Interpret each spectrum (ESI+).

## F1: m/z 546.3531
104.107 [25] "C5H14NO+"
121.063 [9] "C6H10NaO+"
141.161 [6]
146.983 [14] "C4H4O4P+"
165.085 [6]
184.070 [10]
205.179 [6] "C11H25O3+"
208.002 [13]
252.844 [6]
255.000 [6]
320.163 [6] "C14H27NO5P+"
334.884 [5]
341.306 [18]
394.865 [5]
410.902 [8]
443.256 [7]
444.935 [6]
475.026 [6]
487.279 [47] "C23H45NaO7P+"
488.283 [17]
489.327 [7] "C24H51NaO6P+"
513.808 [6]
526.519 [7]
529.379 [13]
530.374 [7]
543.344 [7]
543.849 [14]
546.353 [100] "C26H54NNaO7P+ precursor"
-> A weak lead: LPC 18:0, C26H54NO7P, [M+Na]+. Estimated probability 0.59. It comes off at 305 s.

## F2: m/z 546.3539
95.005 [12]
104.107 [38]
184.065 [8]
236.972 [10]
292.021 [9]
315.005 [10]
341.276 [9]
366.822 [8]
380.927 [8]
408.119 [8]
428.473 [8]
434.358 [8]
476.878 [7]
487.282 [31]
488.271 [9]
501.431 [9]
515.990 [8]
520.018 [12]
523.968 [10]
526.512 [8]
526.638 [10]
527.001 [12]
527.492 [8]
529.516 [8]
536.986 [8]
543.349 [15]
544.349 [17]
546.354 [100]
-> A weak lead: LPC 18:0 or its isomer PC O-18:0, C26H54NO7P, [M+Na]+. It comes off at 306 s.

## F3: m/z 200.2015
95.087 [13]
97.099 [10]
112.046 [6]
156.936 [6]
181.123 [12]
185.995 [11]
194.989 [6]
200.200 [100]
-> Tentative composition C12H26NO+. It comes off at 308 s.

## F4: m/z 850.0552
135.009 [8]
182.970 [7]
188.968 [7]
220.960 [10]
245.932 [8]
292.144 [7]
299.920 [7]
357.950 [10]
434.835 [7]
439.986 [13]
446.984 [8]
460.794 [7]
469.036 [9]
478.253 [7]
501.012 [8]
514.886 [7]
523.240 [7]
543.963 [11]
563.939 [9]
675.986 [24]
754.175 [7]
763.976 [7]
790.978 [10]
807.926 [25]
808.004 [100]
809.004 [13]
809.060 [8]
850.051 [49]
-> Precursor loses C3H6 to 808.004, C3H9N to 790.978. It comes off at 309 s.

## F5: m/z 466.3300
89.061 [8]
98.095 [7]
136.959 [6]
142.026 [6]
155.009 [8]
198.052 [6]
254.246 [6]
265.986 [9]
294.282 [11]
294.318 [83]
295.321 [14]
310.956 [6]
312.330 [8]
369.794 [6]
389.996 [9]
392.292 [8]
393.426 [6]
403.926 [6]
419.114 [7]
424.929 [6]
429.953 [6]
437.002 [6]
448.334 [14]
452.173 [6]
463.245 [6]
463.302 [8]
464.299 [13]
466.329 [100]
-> The ion is C23H49NO6P+. It comes off at 314 s.

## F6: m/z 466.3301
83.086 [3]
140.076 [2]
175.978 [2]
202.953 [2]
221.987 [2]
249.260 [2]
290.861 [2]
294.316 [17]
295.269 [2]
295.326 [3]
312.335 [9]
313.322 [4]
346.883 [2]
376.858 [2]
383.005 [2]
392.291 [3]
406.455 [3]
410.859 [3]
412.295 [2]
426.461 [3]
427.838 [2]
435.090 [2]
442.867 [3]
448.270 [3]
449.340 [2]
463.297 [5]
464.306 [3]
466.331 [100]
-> Tentative composition C23H49NO6P+. It comes off at 315 s.

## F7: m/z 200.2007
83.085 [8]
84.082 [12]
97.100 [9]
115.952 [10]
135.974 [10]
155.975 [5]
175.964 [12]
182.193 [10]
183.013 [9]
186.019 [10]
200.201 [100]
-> Tentative composition C12H26NO+. It comes off at 315 s.

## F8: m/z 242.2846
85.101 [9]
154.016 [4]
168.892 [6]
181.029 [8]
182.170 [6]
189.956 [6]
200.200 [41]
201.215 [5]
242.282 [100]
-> The ion is C16H36N+. It comes off at 317 s.

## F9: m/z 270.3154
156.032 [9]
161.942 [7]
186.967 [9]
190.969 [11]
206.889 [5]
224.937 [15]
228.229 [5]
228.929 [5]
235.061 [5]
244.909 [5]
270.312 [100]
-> Tentative composition C18H40N+. It comes off at 317 s.

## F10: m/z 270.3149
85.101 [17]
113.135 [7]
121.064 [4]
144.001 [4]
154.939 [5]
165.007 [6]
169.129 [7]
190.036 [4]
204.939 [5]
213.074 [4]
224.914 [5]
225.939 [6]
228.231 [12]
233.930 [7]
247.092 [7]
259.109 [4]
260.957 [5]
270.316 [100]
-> Tentative composition C18H40N+. It comes off at 318 s.

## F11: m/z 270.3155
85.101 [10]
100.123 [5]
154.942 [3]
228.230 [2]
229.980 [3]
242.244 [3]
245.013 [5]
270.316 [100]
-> The ion is C18H40N+. It comes off at 318 s.

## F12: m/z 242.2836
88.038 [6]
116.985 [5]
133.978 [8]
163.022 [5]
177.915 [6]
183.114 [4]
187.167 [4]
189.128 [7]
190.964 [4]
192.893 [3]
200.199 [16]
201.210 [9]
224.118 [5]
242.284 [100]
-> Tentative composition C16H36N+. A better scan would help confirm this. It comes off at 319 s.

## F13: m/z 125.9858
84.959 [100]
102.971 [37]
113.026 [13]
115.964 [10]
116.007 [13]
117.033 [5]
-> Likely calcium adduct ion: CaC3H4NO2+. Estimated probability 0.65. It comes off at 328 s.

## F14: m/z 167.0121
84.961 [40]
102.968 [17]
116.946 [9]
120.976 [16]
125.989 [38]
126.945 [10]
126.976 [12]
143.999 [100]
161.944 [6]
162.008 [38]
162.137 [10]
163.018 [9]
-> Likely calcium adduct ion: CaC5H7N2O2+. Estimated probability 0.86. It comes off at 330 s.

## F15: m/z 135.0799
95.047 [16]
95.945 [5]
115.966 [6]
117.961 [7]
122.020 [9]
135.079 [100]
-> Tentative composition C9H11O+. A better scan would help confirm this. It comes off at 351 s.

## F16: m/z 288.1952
91.050 [5]
96.052 [6]
107.050 [7]
119.086 [100] "C9H11+"
120.090 [18]
124.030 [7]
134.990 [7]
135.080 [13] "C9H11O+"
136.086 [6]
149.009 [8]
159.024 [7]
184.917 [6]
231.091 [6]
240.908 [8]
248.915 [7]
252.152 [10]
266.970 [8]
270.961 [5]
277.011 [8]
277.950 [6]
-> Tentative composition C18H26NO2+. Estimated probability 0.70. It comes off at 351 s.

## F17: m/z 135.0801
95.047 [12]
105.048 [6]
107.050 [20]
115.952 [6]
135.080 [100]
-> Tentative composition C9H11O+. It comes off at 353 s.

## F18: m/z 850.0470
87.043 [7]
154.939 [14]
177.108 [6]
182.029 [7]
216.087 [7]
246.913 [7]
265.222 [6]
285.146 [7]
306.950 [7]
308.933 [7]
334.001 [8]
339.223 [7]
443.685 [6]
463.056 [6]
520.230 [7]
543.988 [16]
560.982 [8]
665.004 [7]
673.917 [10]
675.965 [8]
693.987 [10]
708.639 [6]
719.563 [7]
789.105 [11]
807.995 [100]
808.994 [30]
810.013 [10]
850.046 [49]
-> Precursor loses C3H6 to 807.995. It comes off at 373 s.

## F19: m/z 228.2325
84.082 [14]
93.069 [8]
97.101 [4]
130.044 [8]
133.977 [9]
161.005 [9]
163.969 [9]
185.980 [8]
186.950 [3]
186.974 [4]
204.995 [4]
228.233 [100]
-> Tentative composition C14H30NO+. A better scan would help confirm this. It comes off at 389 s.

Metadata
Sample origin: Mus musculus
Instrument: Bruker impact HD (Q-TOF)
This injection: time: embryonic day 17.5
Study: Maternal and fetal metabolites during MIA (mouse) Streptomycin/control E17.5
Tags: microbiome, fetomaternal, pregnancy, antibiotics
